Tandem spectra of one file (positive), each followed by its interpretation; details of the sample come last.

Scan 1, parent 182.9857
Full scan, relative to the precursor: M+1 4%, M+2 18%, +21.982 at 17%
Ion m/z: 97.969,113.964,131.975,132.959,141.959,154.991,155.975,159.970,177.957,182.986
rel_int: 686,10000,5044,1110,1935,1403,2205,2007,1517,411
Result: Reads as inorganic or metal-containing ion. (p = 0.80). tR 2.1 min. CE 30.

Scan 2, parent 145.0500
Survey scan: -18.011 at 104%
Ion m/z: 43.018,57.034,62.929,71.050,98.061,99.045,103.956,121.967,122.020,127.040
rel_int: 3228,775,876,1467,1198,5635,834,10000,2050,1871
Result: Composition C6H9O4+; not identified further. Much of the strong signal is not assigned to this ion. tR 2.1 min. CE 30.

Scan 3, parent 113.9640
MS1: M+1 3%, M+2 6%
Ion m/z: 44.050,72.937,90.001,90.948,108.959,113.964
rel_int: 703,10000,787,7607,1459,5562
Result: Likely iron adduct ion: FeC2H4NO+. (p = 0.97). tR 2.1 min. CE 30.

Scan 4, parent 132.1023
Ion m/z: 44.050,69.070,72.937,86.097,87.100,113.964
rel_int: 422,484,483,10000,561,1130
annotation: C2H6N+ (C4H8O2 lost),C5H9+ (CH5NO2 lost),-,C5H12N+ (CH2O2 lost),-,-
Result: Likely Leucine, CC(C)CC(N)C(=O)O or a close isomer (C6H13NO2, [M+H]+). (p = 0.80) The spectrum may be mixed. tR 2.1 min. CE 30.
Candidates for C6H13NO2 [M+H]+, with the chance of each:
  Leucine, CC(C)CC(N)C(=O)O 0.80
  not listed 0.20

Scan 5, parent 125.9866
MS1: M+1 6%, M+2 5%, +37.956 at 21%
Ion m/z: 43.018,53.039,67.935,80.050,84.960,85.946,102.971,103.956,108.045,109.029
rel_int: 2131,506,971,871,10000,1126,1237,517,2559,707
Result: Reads as inorganic or metal-containing ion. (p = 0.80). tR 2.1 min. CE 30.

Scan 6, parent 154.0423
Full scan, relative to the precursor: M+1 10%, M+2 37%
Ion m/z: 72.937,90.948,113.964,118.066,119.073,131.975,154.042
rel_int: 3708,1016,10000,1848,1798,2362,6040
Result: Composition C8H9ClN+; not identified further. May be an in-source fragment. Much of the strong signal is not assigned to this ion. tR 2.1 min. CE 30.

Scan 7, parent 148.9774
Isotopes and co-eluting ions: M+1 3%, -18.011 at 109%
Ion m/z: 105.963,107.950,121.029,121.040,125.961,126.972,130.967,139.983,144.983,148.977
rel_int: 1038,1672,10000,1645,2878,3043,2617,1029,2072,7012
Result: Likely iron adduct ion: FeC3H6N2Na+. This scan alone may not settle the call. (p = 0.94). tR 2.1 min. CE 30.

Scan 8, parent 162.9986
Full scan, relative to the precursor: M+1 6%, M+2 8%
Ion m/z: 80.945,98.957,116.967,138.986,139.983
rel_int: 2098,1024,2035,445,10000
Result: Reads as inorganic or metal-containing ion. (p = 0.80). tR 2.1 min. CE 30.

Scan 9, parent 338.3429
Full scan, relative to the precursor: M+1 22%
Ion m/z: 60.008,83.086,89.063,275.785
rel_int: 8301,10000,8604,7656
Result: Ion formula probably C22H44NO+. Much of the strong signal is not assigned to this ion. tR 2.1 min. CE 30.

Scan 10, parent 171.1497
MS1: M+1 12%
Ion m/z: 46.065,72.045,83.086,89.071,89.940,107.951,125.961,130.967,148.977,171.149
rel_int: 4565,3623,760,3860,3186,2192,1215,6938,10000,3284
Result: Ion formula probably C9H19N2O+. Much of the strong signal is not assigned to this ion. tR 2.1 min. CE 30.

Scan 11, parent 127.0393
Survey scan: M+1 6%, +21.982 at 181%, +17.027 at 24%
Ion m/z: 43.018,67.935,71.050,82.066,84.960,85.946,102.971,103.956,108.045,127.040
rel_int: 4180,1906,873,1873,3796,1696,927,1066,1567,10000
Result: Composition C6H7O3+; not identified further. tR 2.1 min. CE 30.

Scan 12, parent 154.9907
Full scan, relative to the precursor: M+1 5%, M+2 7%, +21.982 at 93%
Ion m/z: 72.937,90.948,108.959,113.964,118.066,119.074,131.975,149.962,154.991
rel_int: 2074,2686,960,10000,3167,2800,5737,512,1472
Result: Reads as inorganic or metal-containing ion. (p = 0.80). tR 2.1 min. CE 30.

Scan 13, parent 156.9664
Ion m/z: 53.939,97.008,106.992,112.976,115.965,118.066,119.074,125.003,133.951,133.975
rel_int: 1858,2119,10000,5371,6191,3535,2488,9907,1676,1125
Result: Reads as inorganic or metal-containing ion. This scan alone may not settle the call. (p = 0.78). tR 2.1 min. CE 30.

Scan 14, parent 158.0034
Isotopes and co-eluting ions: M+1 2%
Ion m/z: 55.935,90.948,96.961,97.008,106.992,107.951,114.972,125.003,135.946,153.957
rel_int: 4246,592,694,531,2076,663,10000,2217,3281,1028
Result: Reads as inorganic or metal-containing ion. (p = 0.80). tR 2.1 min. CE 30.

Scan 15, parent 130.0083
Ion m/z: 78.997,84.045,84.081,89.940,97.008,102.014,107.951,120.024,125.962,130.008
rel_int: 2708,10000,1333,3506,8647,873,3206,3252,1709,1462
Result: Not annotated. The spectrum may be mixed. tR 2.1 min. CE 30.

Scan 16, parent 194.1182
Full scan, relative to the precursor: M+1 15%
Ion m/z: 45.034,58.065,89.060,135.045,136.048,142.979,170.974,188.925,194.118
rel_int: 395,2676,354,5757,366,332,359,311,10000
annotation: C2H5O+,C3H8N+,-,C8H7O2+ (C3H9N lost),-,-,-,-,precursor
Result: [M]+ of C11H16NO2; best candidate, uncertain: (4-carboxyphenyl)methyl-trimethylazanium, C[N+](C)(C)Cc1ccc(C(=O)O)cc1. (p = 0.55). tR 2.1 min. CE 30.
Candidates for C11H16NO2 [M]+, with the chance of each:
  (4-carboxyphenyl)methyl-trimethylazanium, C[N+](C)(C)Cc1ccc(C(=O)O)cc1 0.55
  (3-carboxyphenyl)methyl-trimethylazanium, C[N+](C)(C)Cc1cccc(C(=O)O)c1 0.06
  not listed 0.39

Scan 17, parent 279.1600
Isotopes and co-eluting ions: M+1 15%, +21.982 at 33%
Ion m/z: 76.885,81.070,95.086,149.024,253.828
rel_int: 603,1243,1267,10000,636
annotation: -,C6H9+,C7H11+,C8H5O3+,-
Result: Likely formula C16H22O4 ([M+H]+, ion C16H23O4+). (p = 0.83). tR 2.1 min. CE 30.
Candidates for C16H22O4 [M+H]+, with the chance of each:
  Dibutyl phthalate, CCCCOC(=O)c1ccccc1C(=O)OCCCC 0.30
  not listed 0.70

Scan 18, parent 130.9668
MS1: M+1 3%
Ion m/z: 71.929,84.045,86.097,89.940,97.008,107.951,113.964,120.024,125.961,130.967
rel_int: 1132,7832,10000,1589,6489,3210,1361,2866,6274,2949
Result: No confident match or formula. tR 2.1 min. CE 30.

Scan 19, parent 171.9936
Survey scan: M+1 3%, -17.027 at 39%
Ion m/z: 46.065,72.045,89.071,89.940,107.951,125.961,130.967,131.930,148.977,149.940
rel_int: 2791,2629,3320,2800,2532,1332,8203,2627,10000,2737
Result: Reads as inorganic or metal-containing ion. (p = 0.80). tR 2.1 min. CE 30.

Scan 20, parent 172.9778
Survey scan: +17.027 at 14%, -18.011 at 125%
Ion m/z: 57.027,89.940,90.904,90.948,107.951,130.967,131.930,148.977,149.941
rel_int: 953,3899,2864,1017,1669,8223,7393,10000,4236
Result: Reads as inorganic or metal-containing ion. (p = 0.80). tR 2.1 min. CE 30.

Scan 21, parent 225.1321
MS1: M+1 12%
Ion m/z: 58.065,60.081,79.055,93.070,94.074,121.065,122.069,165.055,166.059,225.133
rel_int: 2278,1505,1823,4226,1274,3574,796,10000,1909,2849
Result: Composition C12H18NO3+; not identified further. The selected precursor is its M+1 isotope peak. (p = 0.98). tR 2.1 min. CE 30.

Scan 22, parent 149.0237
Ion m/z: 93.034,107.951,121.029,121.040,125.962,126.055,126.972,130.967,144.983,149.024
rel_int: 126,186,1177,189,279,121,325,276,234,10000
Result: Composition C8H5O3+; not identified further. May be an in-source fragment. The spectrum may be mixed. tR 2.1 min. CE 30.

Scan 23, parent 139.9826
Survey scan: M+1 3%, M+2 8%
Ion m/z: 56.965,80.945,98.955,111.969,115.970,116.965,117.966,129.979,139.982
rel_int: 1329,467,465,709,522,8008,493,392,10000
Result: Reads as inorganic or metal-containing ion. This scan alone may not settle the call. (p = 0.78). tR 2.1 min. CE 30.

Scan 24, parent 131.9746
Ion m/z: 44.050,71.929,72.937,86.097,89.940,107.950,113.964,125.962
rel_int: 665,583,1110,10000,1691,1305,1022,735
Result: Likely iron adduct ion: FeC2H6NO2+. (p = 0.97) The spectrum may be mixed. tR 2.1 min. CE 30.

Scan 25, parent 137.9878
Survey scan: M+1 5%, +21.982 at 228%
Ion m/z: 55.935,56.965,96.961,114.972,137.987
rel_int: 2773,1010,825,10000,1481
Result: Reads as inorganic or metal-containing ion. (p = 0.80). tR 2.1 min. CE 30.

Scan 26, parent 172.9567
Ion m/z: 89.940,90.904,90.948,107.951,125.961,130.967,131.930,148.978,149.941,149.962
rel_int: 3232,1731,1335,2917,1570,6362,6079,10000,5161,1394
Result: Reads as inorganic or metal-containing ion. (p = 0.80) The spectrum may be mixed. tR 2.1 min. CE 30.

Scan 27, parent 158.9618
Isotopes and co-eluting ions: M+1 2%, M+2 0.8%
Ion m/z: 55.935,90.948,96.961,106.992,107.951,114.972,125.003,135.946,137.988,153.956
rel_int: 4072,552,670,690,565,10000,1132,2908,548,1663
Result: Reads as inorganic or metal-containing ion. (p = 0.80). tR 2.1 min. CE 30.

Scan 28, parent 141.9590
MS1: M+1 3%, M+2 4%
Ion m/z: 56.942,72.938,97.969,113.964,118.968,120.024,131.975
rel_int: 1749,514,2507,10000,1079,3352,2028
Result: Reads as inorganic or metal-containing ion. (p = 0.80). tR 2.1 min. CE 30.

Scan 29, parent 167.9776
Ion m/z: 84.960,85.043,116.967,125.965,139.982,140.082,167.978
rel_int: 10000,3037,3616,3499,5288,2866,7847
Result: Reads as inorganic or metal-containing ion. (p = 0.80). tR 2.1 min. CE 30.

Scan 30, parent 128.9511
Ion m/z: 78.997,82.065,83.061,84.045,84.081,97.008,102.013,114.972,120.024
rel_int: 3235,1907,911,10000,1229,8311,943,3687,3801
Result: Unknown. tR 2.1 min. CE 30.

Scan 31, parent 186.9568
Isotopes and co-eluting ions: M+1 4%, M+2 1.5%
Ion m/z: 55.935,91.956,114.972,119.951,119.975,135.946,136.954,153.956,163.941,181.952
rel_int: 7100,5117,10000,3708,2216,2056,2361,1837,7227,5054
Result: Reads as inorganic or metal-containing ion. (p = 0.80). tR 2.1 min. CE 30.

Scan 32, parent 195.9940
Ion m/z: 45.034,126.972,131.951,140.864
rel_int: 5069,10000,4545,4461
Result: Reads as inorganic or metal-containing ion. (p = 0.65). tR 2.1 min. CE 30.

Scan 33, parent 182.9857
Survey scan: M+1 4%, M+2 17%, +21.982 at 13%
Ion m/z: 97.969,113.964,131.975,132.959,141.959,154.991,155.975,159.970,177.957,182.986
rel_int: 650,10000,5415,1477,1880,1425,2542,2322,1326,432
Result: Reads as inorganic or metal-containing ion. (p = 0.80). tR 2.1 min. CE 30.

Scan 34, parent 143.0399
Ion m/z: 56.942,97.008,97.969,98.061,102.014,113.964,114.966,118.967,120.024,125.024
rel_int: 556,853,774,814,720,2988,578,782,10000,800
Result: Small ions: 98.061 C5H8NO+. The spectrum may be mixed. tR 2.2 min. CE 30.

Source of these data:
Species: Acinetobacter johnsonii
MS platform: Thermo Orbitrap Exploris 120
Sample: material: sterilized milk culture; treatment: psychrophilic isolate inoculated, 6.5 C for 10 days; method: positive ion mode; group: psychrophile; strain: isolate F22; chromatography: Reversed phase; ACQUITY UPLC HSS T3 (150 x 2.1mm,1.8um)
Project: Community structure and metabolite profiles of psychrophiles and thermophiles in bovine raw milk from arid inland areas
